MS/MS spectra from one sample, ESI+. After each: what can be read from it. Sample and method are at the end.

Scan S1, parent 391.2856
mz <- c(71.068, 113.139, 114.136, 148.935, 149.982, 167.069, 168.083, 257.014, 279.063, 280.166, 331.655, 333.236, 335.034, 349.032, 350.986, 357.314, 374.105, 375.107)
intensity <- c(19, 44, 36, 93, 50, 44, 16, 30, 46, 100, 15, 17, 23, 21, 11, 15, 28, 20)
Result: Best ion formula, uncertain: C24H39O4+. Much of the strong signal is not assigned to this ion. tR 1.7 min.

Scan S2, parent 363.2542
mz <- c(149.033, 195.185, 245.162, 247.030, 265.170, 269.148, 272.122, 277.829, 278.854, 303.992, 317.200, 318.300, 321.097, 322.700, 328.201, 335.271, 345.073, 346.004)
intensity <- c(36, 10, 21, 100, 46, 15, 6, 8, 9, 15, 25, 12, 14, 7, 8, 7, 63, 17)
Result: The ion is C22H35O4+. This scan alone may not settle the call. Much of the strong signal is not assigned to this ion. tR 1.7 min.

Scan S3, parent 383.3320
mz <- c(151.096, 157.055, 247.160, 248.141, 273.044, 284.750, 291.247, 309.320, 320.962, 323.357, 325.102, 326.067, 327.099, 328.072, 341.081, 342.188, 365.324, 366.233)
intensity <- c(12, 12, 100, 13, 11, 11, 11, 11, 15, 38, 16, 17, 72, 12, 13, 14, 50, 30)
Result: Best ion formula, uncertain: C27H43O+. This scan alone may not settle the call. Much of the strong signal is not assigned to this ion. tR 1.8 min.

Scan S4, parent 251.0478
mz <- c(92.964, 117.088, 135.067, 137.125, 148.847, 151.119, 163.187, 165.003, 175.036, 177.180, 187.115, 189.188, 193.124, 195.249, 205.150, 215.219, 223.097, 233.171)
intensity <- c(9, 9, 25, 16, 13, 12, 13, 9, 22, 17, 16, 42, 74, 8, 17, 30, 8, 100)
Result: No confident formula. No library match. tR 1.8 min.

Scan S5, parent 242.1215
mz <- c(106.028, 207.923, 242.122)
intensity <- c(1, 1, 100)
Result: Best ion formula, uncertain: C12H20NO2S+. This scan alone may not settle the call. tR 1.9 min.

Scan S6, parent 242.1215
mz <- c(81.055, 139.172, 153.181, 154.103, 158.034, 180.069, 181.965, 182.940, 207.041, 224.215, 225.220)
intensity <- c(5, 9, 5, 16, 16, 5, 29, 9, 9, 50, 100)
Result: Best ion formula, uncertain: C12H20NO2S+. This scan alone may not settle the call. Much of the strong signal is not assigned to this ion. tR 1.9 min.

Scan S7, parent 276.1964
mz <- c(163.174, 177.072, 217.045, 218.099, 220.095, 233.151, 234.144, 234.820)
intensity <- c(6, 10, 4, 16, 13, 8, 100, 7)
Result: The ion is C17H26NO2+. This scan alone may not settle the call. Much of the strong signal is not assigned to this ion. tR 1.9 min.

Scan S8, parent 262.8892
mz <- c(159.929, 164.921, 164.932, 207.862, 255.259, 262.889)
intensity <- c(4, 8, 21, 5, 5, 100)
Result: Likely inorganic or metal-containing ion. tR 1.9 min.

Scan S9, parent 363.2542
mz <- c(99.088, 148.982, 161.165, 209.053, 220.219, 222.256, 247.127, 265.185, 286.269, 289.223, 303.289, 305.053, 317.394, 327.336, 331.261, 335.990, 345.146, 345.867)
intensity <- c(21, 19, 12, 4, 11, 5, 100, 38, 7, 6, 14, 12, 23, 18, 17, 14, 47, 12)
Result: Best ion formula, uncertain: C22H35O4+. This scan alone may not settle the call. Much of the strong signal is not assigned to this ion. tR 1.9 min.

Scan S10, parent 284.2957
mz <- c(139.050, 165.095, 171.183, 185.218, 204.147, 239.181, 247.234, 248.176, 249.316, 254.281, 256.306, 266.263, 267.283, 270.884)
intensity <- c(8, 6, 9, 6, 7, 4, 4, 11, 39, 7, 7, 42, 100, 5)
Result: Best ion formula, uncertain: C18H38NO+. Much of the strong signal is not assigned to this ion. tR 2.0 min.

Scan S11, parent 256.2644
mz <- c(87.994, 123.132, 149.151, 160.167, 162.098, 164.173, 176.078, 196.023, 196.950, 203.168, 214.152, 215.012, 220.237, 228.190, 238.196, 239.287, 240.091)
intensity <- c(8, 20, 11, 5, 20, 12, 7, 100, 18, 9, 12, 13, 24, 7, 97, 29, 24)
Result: Best ion formula, uncertain: C16H34NO+. This scan alone may not settle the call. Much of the strong signal is not assigned to this ion. tR 2.0 min.

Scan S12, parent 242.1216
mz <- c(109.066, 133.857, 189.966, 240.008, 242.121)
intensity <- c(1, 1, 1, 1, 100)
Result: Best ion formula, uncertain: C12H20NO2S+. This scan alone may not settle the call. tR 2.1 min.

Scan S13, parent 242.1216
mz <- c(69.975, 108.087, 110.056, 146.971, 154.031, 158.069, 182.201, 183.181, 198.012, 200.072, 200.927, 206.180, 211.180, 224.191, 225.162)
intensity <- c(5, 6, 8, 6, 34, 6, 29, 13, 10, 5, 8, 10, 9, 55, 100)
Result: Best ion formula, uncertain: C12H20NO2S+. This scan alone may not settle the call. Much of the strong signal is not assigned to this ion. tR 2.1 min.

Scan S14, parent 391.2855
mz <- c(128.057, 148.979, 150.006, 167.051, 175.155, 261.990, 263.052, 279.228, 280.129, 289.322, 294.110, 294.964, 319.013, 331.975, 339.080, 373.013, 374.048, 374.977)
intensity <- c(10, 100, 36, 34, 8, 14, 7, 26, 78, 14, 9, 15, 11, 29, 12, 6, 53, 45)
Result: Best ion formula, uncertain: C24H39O4+. This scan alone may not settle the call. Much of the strong signal is not assigned to this ion. tR 2.1 min.

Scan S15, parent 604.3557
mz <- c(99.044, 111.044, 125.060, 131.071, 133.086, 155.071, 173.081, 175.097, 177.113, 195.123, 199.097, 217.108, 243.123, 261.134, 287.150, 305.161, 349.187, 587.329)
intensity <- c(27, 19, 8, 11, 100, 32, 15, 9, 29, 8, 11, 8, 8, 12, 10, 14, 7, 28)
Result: Ion C26H54NO14+, likely [M+NH4]+ of C26H50O14; structure open. tR 2.3 min.
Fragment ions: 587.329 = C26H51O14+ loss of NH3 | 305.161 = C14H25O7+ | 287.150 = C14H23O6+ | 261.134 = C12H21O6+ | 243.123 = C12H19O5+ | 217.108 = C10H17O5+ | 199.097 = C10H15O4+ | 195.123 = C8H19O5+ | 177.113 = C8H17O4+ | 175.097 = C8H15O4+ | 173.081 = C8H13O4+ | 155.071 = C8H11O3+ | 133.086 = C6H13O3+ | 131.071 = C6H11O3+ | 125.060 = C7H9O2+ | 111.044 = C6H7O2+ | 99.044 = C5H7O2+

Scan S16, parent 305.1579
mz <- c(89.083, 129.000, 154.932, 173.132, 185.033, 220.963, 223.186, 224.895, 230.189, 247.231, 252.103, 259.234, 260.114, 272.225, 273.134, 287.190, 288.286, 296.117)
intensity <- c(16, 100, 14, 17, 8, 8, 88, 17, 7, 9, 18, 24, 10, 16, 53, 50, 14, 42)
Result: Best ion formula, uncertain: C12H26NaO7+. This ion alone may not settle the call. Much of the strong signal is not assigned to this ion. tR 2.5 min.

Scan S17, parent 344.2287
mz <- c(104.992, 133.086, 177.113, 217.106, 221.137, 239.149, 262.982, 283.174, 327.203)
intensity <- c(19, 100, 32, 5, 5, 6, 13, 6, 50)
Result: C14H30O8, seen as [M+NH4]+; assigned to heptaethylene glycol, OCCOCCOCCOCCOCCOCCOCCO. This scan alone may not settle the call. tR 2.5 min.
Fragment ions: 327.203 = C14H31O8+ loss of NH3 | 239.149 = C10H23O6+ (piece *OCCOCCOCCOCCOCCO) | 177.113 = C8H17O4+ (piece *CCOCCOCCOCCO) | 133.086 = C6H13O3+ (piece *CCOCCOCCO)
Structure candidates for C14H30O8 [M+NH4]+, most likely first: 0.91 heptaethylene glycol, OCCOCCOCCOCCOCCOCCOCCO | 0.09 something else

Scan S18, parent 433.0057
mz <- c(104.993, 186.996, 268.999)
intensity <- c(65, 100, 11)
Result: Probably not a sample metabolite as such: salt cluster ion, C10H15O10Na6+. tR 2.7 min.

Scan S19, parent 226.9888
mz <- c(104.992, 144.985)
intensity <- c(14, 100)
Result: Probably not a sample metabolite as such: salt cluster ion, C4H7O5Na4+. tR 2.7 min.

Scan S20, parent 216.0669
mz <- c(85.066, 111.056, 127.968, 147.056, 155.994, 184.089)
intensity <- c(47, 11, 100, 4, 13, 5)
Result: The ion is C7H15NNaO3S+. This scan alone may not settle the call. Much of the strong signal is not assigned to this ion. tR 2.8 min.

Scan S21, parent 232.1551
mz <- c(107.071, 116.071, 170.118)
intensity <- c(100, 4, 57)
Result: Best ion formula, uncertain: C11H22NO4+. tR 2.8 min.
Fragment ions: 170.118 = C9H16NO2+ loss of C2H6O2 | 116.071 = C5H10NO2+ loss of C6H12O2 | 107.071 = C4H11O3+ loss of C7H11NO

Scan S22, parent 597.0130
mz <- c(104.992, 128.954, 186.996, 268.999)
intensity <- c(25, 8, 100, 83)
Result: Probably not a sample metabolite as such: salt cluster ion, C14H21O14Na8+. tR 2.8 min.

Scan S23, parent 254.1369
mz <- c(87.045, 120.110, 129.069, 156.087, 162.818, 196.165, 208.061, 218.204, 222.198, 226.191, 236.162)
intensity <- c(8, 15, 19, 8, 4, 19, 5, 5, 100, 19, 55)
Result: Best ion formula, uncertain: C11H21NNaO4+. This ion alone may not settle the call. Much of the strong signal is not assigned to this ion. tR 2.8 min.

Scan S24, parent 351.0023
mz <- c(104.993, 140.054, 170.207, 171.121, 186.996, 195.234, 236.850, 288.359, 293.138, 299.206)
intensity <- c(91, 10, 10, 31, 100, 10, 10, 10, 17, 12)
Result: Probably not a sample metabolite as such: salt cluster ion, C8H12O8Na5+. tR 2.9 min.

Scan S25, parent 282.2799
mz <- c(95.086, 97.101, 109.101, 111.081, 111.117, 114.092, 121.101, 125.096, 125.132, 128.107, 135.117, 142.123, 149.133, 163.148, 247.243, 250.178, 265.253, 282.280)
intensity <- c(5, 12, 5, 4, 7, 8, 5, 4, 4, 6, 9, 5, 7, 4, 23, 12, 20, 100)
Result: A weak lead: FA 18:1 amide, C18H35NO, [M+H]+. tR 2.9 min.
Fragment ions: 282.280 = C18H36NO+ (precursor) | 265.253 = C18H33O+ loss of NH3 | 247.243 = C18H31+ loss of H2O + NH3 | 149.133 = C11H17+ loss of C7H19NO | 142.123 = C8H16NO+ loss of C10H20 | 135.117 = C10H15+ loss of C8H21NO | 128.107 = C7H14NO+ loss of C11H22 | 125.132 = C9H17+ loss of C9H19NO | 125.096 = C8H13O+ loss of C10H23N | 121.101 = C9H13+ loss of C9H23NO | 114.092 = C6H12NO+ loss of C12H24 | 111.117 = C8H15+ loss of C10H21NO | 111.081 = C7H11O+ loss of C11H25N | 109.101 = C8H13+ loss of C10H23NO | 97.101 = C7H13+ loss of C11H23NO | 95.086 = C7H11+ loss of C11H25NO

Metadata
Sample origin: Homo sapiens
Instrument: LTQ Orbitrap Velos
Strain: HEK293T-ACE2
Material: cells
Treatment: mock infection
Project: A global lipid map reveals host dependency factors conserved across SARS-CoV-2 variants
